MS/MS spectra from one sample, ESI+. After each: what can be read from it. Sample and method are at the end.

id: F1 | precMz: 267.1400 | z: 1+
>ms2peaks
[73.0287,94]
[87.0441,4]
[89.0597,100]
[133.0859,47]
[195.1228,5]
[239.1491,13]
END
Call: Fragments with one fitting formula: 89.0597 C4H9O2+, 73.0287 C3H5O2+. No confident formula. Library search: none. RT 3.7 min.

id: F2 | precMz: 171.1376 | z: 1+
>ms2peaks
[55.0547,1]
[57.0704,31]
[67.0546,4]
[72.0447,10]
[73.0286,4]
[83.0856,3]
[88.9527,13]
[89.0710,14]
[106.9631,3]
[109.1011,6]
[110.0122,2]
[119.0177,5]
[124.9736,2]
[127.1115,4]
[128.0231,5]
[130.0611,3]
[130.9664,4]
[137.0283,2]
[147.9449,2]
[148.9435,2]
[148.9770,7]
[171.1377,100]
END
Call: Composition C10H19O2+; not identified further. A better scan would help confirm this. RT 3.6 min.

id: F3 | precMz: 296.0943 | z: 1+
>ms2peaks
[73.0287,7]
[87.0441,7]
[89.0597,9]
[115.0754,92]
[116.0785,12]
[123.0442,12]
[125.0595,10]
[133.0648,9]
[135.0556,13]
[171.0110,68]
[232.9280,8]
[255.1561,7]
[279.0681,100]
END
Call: Losses from the precursor: NH3 to 279.0681. Ranked ion formulas (unconfirmed): C14H18NO4S+ (72% of fragment height). If C14H18NO4S+: fragment formulas: 279.0681 C14H15O4S+, 171.0110 C7H7O3S+, 133.0648 C9H9O+, 125.0595 C7H9O2+, 123.0442 C7H7O2+, 115.0754 C6H11O2+, 87.0441 C4H7O2+, 73.0287 C3H5O2+. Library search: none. RT 3.5 min.

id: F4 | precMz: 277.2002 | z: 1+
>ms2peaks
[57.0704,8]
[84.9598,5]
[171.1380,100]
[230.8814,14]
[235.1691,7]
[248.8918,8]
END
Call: Ranked ion formulas (unconfirmed): C14H29O5+ (44% of fragment height). Top candidate: [M+H]+ of C14H28O5. If C14H29O5+: main product ions: 171.1380 C10H19O2+, 57.0704 C4H9+. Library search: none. RT 3.6 min.

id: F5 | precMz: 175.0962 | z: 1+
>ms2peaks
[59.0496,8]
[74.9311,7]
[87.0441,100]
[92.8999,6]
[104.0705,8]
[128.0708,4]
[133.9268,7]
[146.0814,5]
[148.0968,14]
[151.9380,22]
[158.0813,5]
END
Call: C8H15O4+; most likely C8H14O4 as [M+H]+. No structure assigned. RT 3.6 min.
Peak formulas, by exact mass: 87.0441: C4H7O2+ (loss of C4H8O2); 59.0496: C3H7O+
Structure candidates for C8H14O4 [M+H]+, most likely first: 35% Fructone, CCOC(=O)CC1(C)OCCO1; 13% propyl 1,4-dioxane-2-carboxylate, CCCOC(=O)C1COCCO1; 4% propan-2-yl 1,4-dioxane-2-carboxylate, CC(C)OC(=O)C1COCCO1; 48% not listed

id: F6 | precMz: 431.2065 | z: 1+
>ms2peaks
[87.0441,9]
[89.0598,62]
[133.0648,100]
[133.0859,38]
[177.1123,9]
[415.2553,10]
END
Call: Tentative composition C24H31O7+. RT 3.7 min.
Peak formulas, by exact mass: 133.0648: C9H9O+; 87.0441: C4H7O2+

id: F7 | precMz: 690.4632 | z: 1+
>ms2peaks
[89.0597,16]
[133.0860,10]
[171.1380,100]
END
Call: Likely CCCCCCCC(=O)OCCOCCOCCOCCOCCOCCOCCOCCOCCOCCOCCOCCO (C32H64O14, [M+NH4]+). RT 3.7 min.
Peak formulas, by exact mass: 171.1380: C10H19O2+ (*CCOC(=O)CCCCCCC); 89.0597: C4H9O2+ (*CCOCCO)
Structure candidates for C32H64O14 [M+NH4]+, most likely first: 77% CCCCCCCC(=O)OCCOCCOCCOCCOCCOCCOCCOCCOCCOCCOCCOCCO; 23% not listed

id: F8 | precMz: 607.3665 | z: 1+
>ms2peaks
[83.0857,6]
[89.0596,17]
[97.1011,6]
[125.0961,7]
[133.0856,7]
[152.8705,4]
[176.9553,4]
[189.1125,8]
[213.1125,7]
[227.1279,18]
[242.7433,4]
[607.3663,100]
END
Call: C28H56NaO12+; most likely C28H56O12 as [M+Na]+. No structure assigned. This ion alone may not settle the call. RT 3.7 min.
Peak formulas, by exact mass: 607.3663: precursor; 227.1279: C12H19O4+; 213.1125: C11H17O4+; 189.1125: C9H17O4+; 125.0961: C8H13O+; 97.1011: C7H13+; 89.0596: C4H9O2+; 83.0857: C6H11+

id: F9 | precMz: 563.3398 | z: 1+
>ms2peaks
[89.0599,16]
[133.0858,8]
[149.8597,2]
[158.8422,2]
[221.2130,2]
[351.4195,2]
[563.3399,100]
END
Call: Likely CCCCCCCCOCCOCCOCCOCCOCCOCCOCCOCCOCC(=O)O (C26H52O11, [M+Na]+). RT 3.7 min.
Peak formulas, by exact mass: 563.3399: precursor; 89.0599: C4H9O2+
Structure candidates for C26H52O11 [M+Na]+, most likely first: 70% CCCCCCCCOCCOCCOCCOCCOCCOCCOCCOCCOCC(=O)O; 30% not listed

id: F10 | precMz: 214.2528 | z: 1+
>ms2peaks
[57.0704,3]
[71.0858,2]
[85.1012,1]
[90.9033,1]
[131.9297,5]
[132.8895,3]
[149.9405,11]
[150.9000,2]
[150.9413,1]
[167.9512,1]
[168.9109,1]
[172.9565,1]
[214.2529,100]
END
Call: Tentative composition C14H32N+. RT 3.7 min.

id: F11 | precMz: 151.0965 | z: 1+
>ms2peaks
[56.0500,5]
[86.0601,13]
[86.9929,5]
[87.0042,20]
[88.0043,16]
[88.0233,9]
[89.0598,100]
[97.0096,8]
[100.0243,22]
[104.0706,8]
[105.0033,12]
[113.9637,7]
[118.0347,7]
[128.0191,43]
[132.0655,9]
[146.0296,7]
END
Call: Likely Triethylene glycol, OCCOCCOCCO (C6H14O4, [M+H]+). Much of the strong signal is not assigned to this ion. RT 3.6 min.

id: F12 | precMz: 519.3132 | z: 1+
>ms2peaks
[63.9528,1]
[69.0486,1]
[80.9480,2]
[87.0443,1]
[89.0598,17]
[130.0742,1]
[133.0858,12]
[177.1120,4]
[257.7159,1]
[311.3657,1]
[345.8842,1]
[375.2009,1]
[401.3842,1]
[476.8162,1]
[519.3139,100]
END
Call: C21H47N2O12+; most likely C21H43NO12 as [M+NH4]+. No structure assigned. RT 3.7 min.
Peak formulas, by exact mass: 519.3139: precursor; 375.2009: C18H31O8+; 177.1120: C8H17O4+; 89.0598: C4H9O2+; 87.0443: C4H7O2+
Structure candidates for C21H43NO12 [M+NH4]+, most likely first: 22% NC(=O)OCCOCCOCCOCCOCCOCCOCCOCCOCCOCCO (in silico); 78% not listed

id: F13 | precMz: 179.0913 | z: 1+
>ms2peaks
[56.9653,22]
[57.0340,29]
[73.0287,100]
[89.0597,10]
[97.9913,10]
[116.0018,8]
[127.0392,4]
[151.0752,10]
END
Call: Tentative composition C7H15O5+. RT 3.6 min.
Peak formulas, by exact mass: 127.0392: C6H7O3+ (loss of CH8O2); 89.0597: C4H9O2+ (loss of C3H6O3); 73.0287: C3H5O2+; 57.0340: C3H5O+
Structure candidates for C7H14O5 [M+H]+, most likely first: 40% 2-[2-(2-hydroxyethoxy)ethoxy]ethyl formate, O=COCCOCCOCCO; 60% not listed

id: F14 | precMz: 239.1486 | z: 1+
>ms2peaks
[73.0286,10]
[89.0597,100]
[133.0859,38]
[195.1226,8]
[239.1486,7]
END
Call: Likely pentaethylene glycol, OCCOCCOCCOCCOCCO (C10H22O6, [M+H]+). Class: Organooxygen compounds. RT 3.6 min.
Peak formulas, by exact mass: 239.1486: precursor; 195.1226: C8H19O5+ (loss of C2H4O); 89.0597: C4H9O2+ (*CCOCCO); 73.0286: C3H5O2+
Structure candidates for C10H22O6 [M+H]+, most likely first: 87% pentaethylene glycol, OCCOCCOCCOCCOCCO; 13% not listed

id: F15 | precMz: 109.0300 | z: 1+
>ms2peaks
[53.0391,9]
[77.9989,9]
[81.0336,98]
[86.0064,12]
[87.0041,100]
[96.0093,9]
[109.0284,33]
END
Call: C6H5O2+; most likely C6H4O2 as [M+H]+. No structure assigned. RT 3.6 min.

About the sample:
Source given for the study: environmental samples
MS platform: Q Exactive
Preparation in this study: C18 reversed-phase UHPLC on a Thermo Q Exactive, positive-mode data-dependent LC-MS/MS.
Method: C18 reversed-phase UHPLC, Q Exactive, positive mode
Dataset: EMP 500 Metabolomics
Keywords: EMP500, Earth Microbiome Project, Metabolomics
